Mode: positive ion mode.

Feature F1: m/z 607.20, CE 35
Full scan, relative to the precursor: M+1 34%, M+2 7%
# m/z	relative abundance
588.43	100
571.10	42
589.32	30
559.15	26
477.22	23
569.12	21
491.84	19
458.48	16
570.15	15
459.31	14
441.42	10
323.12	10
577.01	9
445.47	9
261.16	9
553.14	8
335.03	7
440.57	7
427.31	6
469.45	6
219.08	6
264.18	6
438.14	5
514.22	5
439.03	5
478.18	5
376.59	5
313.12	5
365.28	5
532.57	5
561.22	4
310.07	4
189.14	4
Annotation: Ion formula probably C29H35O14+. This spectrum alone may not be enough to confirm it. RT = 41.2 min

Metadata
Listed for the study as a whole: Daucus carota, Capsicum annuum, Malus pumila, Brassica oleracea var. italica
MS platform: LTQ-FT (Thermo Fisher Scientific)
Run details: organism: Daucus carota; tissue: root; isolate: KDRI2022_SE62_KP004
Study: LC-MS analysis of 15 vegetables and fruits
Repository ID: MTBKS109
